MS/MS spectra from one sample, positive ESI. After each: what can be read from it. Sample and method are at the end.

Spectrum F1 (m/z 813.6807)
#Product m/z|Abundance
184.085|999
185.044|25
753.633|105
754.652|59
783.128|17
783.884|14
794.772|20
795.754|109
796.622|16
Likely the lipid SM 42:2;O2 (C47H93N2O6P, [M+H]+). A better scan would help confirm this. Confidence 0.74. Retention time: 22.6 min.

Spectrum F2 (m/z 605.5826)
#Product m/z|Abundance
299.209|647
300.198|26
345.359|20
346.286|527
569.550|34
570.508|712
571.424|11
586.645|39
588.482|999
Reads as inorganic or metal-containing ion. A better scan would help confirm this. Confidence 0.78. Retention time: 22.6 min.

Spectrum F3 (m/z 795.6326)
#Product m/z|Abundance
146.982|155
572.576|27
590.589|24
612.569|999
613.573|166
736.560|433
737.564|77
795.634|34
Neutral losses: C3H9N to 736.560. Main product ions: 736.560 C41H80NNaO6P+, 146.982 C2H5NaO4P+. Ion C44H89N2NaO6P+, likely [M+Na]+ of C44H89N2O6P; structure open. Likely class: Sphingolipids. Confidence 0.78. Retention time: 22.6 min.

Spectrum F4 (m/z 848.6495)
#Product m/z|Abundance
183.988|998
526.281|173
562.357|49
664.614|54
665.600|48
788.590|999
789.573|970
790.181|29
Ion formula probably C50H91NO7P+. A better scan would help confirm this. Retention time: 22.7 min.

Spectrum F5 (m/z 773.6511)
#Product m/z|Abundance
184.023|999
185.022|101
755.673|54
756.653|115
Ion formula C44H90N2O6P+; adduct and structure open. A better scan would help confirm this. Retention time: 22.7 min.

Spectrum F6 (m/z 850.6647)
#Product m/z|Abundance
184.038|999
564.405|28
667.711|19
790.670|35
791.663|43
Ion formula probably C50H93NO7P+. Retention time: 22.8 min.

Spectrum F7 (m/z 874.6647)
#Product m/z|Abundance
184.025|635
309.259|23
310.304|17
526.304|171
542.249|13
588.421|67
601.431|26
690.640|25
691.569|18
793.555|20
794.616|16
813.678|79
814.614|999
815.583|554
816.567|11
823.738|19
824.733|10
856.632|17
Ion formula C52H93NO7P+; adduct and structure open. A better scan would help confirm this. Retention time: 22.8 min.

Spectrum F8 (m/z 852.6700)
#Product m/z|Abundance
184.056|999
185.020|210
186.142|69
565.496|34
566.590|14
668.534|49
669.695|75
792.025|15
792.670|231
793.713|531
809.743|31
Ion formula probably C50H93NO7P+. The selected precursor is its M+2 isotope peak. Retention time: 22.8 min.

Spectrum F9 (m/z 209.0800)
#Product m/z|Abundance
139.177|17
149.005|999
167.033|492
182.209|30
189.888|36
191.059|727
Neutral losses: C3H6 to 167.033. Ion formula C11H13O4+; adduct and structure open. A better scan would help confirm this. Some main peaks are unassigned, so the spectrum may be mixed. Retention time: 22.9 min.

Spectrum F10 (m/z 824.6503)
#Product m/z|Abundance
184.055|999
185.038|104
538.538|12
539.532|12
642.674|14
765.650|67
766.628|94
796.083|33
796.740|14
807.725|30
Ion formula probably C48H91NO7P+. A better scan would help confirm this. Some main peaks are unassigned, so the spectrum may be mixed. Retention time: 22.9 min.

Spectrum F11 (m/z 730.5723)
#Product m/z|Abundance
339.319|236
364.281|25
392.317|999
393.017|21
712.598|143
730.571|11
Ion formula C41H81NO7P+; adduct and structure open. A better scan would help confirm this. Retention time: 22.9 min.

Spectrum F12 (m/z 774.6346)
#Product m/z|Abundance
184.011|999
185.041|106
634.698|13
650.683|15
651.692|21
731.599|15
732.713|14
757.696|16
Ion formula probably C44H89NO7P+. A better scan would help confirm this. Some main peaks are unassigned, so the spectrum may be mixed. Retention time: 22.9 min.

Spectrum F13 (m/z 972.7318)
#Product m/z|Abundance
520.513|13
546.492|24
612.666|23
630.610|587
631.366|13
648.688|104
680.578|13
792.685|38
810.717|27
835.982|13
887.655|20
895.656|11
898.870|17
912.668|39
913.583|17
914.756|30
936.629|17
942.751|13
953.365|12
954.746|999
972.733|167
Ion formula probably C54H102NO13+. Some main peaks are unassigned, so the spectrum may be mixed. Retention time: 22.9 min.

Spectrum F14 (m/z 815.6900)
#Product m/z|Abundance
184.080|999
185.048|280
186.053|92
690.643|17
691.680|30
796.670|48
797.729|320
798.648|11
Ion formula probably C47H94N2O6P+. The selected precursor is its M+2 isotope peak. Retention time: 22.9 min.

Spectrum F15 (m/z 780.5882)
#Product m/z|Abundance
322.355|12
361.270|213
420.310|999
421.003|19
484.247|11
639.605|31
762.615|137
Ion formula probably C45H83NO7P+. Likely class: Glycerophospholipids. A better scan would help confirm this. Confidence 0.82. Retention time: 23.0 min.

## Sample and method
Source: Homo sapiens
Acquired on: LTQ Velos ETD
Material: blood plasma
Clinical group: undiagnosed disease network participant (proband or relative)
Method: LC-MS/MS lipidomics, positive mode
Title: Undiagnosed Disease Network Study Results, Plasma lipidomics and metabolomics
